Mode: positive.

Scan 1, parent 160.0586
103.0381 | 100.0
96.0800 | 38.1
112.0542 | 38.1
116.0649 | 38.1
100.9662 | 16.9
Tentative composition C6H10NO4+. Retention 89 s.

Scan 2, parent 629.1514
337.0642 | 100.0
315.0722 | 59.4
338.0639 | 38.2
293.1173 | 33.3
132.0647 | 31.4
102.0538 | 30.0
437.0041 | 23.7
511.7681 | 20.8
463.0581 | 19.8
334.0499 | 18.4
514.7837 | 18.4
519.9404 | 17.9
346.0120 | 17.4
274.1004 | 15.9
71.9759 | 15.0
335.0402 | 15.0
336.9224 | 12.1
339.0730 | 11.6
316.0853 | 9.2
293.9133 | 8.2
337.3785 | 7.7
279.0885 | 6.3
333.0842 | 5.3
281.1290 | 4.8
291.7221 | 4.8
Fragments with one fitting formula: 132.0647 C5H10NO3+, 102.0538 C4H8NO2+. Retention 123 s.

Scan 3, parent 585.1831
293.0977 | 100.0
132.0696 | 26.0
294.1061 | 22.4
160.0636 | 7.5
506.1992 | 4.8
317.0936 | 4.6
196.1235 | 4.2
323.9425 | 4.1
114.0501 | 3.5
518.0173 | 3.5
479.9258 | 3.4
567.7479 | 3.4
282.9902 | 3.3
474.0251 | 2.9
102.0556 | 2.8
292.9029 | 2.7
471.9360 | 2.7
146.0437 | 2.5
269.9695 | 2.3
Tentative composition C20H33N4O16+. This ion alone may not settle the call. Retention 294 s.
Peaks: 293.0977 C10H17N2O8+; 294.1061 C13H16N3O5+

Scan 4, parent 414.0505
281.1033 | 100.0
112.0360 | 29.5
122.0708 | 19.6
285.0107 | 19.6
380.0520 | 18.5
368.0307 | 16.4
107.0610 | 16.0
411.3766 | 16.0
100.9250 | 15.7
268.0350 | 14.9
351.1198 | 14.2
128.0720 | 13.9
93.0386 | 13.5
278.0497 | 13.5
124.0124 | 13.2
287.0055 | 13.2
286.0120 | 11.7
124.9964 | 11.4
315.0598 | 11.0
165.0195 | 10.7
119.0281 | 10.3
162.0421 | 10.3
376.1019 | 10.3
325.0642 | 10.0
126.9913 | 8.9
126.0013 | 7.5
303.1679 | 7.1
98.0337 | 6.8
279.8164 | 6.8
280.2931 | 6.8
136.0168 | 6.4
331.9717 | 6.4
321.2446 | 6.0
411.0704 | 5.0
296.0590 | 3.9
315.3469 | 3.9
Precursor loses C5H7NO3 to 285.0107. Fragments with one fitting formula: 98.0337 C3H4N3O+. Retention 310 s.

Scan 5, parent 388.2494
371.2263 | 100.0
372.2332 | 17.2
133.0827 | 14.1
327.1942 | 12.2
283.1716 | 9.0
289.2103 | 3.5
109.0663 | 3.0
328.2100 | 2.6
Not annotated. Retention 333 s.

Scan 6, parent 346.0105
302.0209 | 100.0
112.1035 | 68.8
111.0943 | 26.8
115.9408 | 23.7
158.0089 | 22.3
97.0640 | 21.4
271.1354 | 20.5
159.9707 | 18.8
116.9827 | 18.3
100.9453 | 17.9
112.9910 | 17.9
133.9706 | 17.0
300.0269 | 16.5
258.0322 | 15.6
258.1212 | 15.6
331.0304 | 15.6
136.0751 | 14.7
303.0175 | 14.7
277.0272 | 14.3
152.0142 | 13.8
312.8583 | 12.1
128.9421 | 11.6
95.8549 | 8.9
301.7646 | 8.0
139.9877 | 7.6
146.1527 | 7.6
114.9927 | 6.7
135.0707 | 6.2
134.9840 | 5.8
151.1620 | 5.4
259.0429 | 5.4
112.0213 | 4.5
Precursor loses CO2 to 302.0209. Retention 107 s.

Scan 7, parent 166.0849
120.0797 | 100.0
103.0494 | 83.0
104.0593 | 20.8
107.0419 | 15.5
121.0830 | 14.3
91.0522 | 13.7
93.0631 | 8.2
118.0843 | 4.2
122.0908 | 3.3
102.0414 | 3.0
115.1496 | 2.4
The ion is C9H12NO2+. This scan alone may not settle the call. Some main peaks are unassigned, so the spectrum may be mixed. Retention 126 s.

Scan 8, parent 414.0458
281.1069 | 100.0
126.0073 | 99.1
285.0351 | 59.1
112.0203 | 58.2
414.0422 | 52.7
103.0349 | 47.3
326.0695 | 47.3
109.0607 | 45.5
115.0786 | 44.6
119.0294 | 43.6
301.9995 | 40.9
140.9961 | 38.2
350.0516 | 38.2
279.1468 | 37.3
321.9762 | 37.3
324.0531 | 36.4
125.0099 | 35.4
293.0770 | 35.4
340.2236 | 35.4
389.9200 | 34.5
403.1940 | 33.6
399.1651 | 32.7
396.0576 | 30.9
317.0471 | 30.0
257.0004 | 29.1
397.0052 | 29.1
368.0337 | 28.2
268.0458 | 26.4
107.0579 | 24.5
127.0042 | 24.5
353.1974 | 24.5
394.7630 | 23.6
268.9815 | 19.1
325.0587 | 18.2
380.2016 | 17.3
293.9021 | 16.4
Ranked ion formulas (unconfirmed): C15H16F3KN3O3S+ (score 0.61, explains 82%). The first would be C15H16F3N3O3S as [M+K]+. Assuming C15H16F3KN3O3S+: peaks explained: 285.0351 C11H15FKO3S+, 281.1069 C14H15F2N2O2+, 125.0099 C3H6KN2O+, 109.0607 C2H9N2O3+, 103.0349 C5H5F2+. Retention 313 s.

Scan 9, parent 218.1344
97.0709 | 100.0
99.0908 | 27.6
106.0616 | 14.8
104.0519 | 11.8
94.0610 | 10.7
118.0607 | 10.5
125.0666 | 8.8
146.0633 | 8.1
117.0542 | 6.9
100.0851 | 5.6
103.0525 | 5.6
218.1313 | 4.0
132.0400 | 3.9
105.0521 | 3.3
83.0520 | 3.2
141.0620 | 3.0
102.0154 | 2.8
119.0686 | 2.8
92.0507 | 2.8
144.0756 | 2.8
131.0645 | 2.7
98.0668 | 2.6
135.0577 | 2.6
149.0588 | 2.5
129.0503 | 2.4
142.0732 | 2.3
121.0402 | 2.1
Unknown. Retention 232 s.

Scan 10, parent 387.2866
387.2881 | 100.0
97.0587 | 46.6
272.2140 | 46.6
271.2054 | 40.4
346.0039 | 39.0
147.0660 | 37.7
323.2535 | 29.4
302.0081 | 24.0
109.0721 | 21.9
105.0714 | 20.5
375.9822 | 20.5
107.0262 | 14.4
Tentative composition C25H39O3+. This scan alone may not settle the call. Retention 192 s.

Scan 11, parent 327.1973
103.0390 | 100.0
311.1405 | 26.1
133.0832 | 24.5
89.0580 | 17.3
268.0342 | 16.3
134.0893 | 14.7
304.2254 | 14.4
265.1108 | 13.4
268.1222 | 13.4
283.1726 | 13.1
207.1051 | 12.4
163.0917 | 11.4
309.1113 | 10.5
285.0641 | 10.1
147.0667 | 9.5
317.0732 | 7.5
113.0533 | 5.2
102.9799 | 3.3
Likely heptaethylene glycol, OCCOCCOCCOCCOCCOCCOCCO (C14H30O8, [M+H]+). Some main peaks are unassigned, so the spectrum may be mixed. Retention 325 s.

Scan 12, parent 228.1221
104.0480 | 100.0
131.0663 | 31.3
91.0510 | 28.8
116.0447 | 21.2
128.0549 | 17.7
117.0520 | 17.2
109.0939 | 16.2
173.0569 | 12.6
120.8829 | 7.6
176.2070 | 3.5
Tentative composition C11H18NO4+. This scan alone may not settle the call. Some main peaks are unassigned, so the spectrum may be mixed. Retention 328 s.

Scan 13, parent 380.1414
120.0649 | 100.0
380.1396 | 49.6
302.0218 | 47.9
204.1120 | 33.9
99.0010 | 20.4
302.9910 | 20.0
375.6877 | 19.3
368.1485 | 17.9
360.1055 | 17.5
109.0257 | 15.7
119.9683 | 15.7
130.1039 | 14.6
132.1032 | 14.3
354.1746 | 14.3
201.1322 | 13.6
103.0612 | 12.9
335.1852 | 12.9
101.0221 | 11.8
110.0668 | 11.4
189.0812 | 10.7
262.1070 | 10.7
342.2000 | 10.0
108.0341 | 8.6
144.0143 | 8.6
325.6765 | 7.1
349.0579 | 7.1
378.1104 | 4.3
Precursor loses C6H8O6 to 204.1120. Fragments with one fitting formula: 120.0649 C4H10NO3+, 101.0221 C4H5O3+. Retention 318 s.

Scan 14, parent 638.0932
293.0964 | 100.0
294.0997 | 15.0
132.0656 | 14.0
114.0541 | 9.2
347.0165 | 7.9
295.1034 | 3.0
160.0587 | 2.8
Fragments with one fitting formula: 132.0656 C5H10NO3+, 114.0541 C5H8NO2+. Retention 168 s.

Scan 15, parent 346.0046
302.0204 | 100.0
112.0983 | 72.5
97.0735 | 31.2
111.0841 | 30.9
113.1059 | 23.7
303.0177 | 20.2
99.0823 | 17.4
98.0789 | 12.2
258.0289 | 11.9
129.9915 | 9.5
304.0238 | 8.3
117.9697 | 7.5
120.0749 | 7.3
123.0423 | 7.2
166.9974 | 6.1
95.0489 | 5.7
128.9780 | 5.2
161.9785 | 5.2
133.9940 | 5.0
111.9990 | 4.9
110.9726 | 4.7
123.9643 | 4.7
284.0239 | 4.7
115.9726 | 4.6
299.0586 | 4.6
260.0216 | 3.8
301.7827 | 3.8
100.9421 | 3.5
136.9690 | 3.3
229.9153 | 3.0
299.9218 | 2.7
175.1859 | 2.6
Fragments with one fitting formula: 113.1059 C6H13N2+, 95.0489 C6H7O+. Retention 140 s.

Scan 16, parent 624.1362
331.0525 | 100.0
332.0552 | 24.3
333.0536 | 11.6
Ranked ion formulas (unconfirmed): C27H30NO14S+ (score 0.11, explains 100%). Retention 105 s.

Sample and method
Organism or sample type: Homo sapiens
Mass spectrometer: micrOTOF-Q II
Project: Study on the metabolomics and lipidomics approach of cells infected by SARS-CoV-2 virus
